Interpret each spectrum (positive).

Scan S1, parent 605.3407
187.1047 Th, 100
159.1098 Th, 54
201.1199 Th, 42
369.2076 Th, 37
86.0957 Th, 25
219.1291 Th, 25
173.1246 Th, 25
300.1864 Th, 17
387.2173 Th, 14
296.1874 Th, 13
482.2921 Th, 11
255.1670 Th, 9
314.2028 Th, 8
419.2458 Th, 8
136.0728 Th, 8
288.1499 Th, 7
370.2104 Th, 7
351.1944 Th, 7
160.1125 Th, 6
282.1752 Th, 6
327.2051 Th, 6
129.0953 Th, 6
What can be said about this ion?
Ion formula probably C34H45N4O6+. The call may need more than this one scan. It comes off at 228 s.

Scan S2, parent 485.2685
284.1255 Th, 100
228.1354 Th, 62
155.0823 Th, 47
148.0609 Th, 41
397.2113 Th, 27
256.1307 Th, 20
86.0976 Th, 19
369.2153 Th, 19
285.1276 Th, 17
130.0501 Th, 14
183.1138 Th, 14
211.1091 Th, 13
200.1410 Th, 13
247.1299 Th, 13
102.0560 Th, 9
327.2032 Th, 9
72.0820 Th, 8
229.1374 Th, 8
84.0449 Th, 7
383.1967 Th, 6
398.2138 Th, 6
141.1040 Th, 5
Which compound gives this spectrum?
Fragments with one fitting formula: 141.1040 C7H13N2O+, 102.0560 C4H8NO2+, 86.0976 C5H12N+, 72.0820 C4H10N+. It comes off at 237 s.

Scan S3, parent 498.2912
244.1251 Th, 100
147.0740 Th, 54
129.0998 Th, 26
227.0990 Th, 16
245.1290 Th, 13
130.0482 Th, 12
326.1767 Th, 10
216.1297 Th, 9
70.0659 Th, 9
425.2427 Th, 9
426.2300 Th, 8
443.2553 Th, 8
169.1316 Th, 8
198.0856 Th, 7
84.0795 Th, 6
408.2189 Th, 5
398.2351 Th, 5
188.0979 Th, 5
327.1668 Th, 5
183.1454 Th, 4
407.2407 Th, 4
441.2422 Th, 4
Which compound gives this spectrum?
Fragments with one fitting formula: 84.0795 C5H10N+, 70.0659 C4H8N+. It comes off at 210 s.

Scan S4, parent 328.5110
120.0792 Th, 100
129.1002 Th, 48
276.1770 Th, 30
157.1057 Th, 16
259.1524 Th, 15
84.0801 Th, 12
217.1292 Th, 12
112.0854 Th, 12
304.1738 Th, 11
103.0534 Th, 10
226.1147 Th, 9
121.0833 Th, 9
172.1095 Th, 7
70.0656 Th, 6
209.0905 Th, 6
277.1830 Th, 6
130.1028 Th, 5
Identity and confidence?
Fragments with one fitting formula: 84.0801 C5H10N+, 70.0656 C4H8N+. It comes off at 213 s.

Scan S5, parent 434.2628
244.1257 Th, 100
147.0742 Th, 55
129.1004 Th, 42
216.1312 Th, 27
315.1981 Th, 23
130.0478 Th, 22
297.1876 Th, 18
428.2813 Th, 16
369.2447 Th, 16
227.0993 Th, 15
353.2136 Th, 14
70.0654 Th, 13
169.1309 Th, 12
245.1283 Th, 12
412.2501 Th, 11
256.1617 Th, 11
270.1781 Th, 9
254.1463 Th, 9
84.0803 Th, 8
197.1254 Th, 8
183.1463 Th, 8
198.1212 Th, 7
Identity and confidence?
Fragments with one fitting formula: 84.0803 C5H10N+, 70.0654 C4H8N+. It comes off at 208 s.

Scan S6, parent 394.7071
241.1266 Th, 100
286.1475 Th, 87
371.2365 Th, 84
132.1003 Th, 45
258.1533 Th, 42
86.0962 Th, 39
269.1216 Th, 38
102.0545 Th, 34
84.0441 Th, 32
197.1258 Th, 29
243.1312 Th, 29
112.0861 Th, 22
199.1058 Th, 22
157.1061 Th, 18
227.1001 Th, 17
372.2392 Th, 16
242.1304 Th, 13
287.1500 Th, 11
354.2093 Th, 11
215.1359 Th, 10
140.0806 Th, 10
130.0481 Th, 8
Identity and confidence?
Fragments with one fitting formula: 102.0545 C4H8NO2+, 86.0962 C5H12N+. It comes off at 202 s.

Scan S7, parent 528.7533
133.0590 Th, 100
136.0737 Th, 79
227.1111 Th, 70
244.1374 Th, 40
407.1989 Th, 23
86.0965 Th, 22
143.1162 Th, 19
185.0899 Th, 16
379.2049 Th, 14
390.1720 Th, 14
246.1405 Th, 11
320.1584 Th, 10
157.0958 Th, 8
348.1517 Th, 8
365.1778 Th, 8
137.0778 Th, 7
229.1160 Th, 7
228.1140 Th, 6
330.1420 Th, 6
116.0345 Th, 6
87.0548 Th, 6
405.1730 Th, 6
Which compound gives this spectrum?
Fragments with one fitting formula: 87.0548 C3H7N2O+, 86.0965 C5H12N+. It comes off at 204 s.

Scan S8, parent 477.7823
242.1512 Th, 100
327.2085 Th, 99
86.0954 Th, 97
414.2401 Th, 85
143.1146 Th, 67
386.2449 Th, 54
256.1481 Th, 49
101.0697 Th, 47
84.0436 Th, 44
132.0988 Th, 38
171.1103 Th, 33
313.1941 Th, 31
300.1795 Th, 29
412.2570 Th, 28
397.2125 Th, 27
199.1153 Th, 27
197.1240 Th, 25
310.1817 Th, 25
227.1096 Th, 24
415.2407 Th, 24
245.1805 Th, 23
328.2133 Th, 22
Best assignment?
Fragments with one fitting formula: 101.0697 C4H9N2O+, 86.0954 C5H12N+. It comes off at 227 s.

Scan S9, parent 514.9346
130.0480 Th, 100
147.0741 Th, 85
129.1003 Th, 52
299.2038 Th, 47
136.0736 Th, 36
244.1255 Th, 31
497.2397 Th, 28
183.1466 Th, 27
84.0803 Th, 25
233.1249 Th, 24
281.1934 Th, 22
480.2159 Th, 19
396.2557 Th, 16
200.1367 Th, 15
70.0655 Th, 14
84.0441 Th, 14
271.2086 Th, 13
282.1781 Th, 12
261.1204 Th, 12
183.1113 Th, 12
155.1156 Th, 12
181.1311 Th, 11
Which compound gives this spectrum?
Fragments with one fitting formula: 84.0803 C5H10N+, 70.0655 C4H8N+. It comes off at 208 s.

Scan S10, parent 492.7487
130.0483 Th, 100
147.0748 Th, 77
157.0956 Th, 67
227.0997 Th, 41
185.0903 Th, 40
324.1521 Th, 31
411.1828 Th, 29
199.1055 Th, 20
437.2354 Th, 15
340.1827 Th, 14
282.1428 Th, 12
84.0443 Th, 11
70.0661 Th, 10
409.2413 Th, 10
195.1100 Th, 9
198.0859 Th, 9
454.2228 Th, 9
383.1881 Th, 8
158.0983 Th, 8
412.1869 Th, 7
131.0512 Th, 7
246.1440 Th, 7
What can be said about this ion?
Fragments with one fitting formula: 70.0661 C4H8N+. It comes off at 200 s.

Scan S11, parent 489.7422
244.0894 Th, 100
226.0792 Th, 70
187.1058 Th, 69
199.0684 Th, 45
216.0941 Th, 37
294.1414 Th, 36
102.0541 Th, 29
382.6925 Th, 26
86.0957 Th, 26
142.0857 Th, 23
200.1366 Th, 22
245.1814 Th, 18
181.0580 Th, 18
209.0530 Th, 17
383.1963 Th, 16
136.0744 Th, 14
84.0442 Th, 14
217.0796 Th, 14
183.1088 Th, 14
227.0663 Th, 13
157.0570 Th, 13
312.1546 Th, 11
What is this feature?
Fragments with one fitting formula: 102.0541 C4H8NO2+, 86.0957 C5H12N+. It comes off at 216 s.

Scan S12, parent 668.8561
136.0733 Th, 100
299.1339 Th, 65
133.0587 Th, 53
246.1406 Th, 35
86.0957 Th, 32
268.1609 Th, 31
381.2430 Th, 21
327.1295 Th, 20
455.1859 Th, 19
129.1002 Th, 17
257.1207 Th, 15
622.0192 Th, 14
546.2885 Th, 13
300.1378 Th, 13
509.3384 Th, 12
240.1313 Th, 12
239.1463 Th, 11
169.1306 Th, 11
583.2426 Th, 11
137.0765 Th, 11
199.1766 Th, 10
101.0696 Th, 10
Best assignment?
Fragments with one fitting formula: 101.0696 C4H9N2O+, 86.0957 C5H12N+. It comes off at 220 s.

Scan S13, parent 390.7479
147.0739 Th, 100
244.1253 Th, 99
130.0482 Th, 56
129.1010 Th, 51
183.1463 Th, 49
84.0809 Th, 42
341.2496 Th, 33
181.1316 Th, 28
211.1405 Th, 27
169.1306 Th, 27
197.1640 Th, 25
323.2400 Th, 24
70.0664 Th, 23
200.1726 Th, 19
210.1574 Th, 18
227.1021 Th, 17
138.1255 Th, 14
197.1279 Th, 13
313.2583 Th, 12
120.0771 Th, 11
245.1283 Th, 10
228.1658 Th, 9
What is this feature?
Fragments with one fitting formula: 84.0809 C5H10N+, 70.0664 C4H8N+. It comes off at 207 s.

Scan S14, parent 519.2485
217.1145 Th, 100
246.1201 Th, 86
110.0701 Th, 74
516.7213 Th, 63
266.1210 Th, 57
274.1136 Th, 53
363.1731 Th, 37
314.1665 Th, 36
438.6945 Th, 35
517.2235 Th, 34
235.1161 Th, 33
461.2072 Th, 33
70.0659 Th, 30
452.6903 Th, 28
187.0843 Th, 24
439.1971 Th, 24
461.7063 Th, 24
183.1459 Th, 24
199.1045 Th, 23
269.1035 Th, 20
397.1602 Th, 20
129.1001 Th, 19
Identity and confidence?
Fragments with one fitting formula: 70.0659 C4H8N+. It comes off at 213 s.

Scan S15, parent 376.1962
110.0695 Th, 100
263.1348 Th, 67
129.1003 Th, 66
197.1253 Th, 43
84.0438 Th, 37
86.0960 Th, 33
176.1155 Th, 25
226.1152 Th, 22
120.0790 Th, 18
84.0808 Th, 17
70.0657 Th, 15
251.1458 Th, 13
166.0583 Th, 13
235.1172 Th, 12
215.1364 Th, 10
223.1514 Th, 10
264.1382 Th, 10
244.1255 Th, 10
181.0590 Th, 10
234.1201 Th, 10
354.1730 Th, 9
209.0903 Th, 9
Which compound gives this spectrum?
Fragments with one fitting formula: 86.0960 C5H12N+, 84.0808 C5H10N+, 70.0657 C4H8N+. It comes off at 217 s.

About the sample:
Source given for the study: food fermentation metagenome
Instrument: maXis
Sample metadata: extract: ethanol; food item: yogurt, plain, fat free; material: yogurt_cow; method: C18 RP-UHPLC, positive mode, maXis Impact
Project: GFOP - Food - Plate6 chocolate tea egg
Accession: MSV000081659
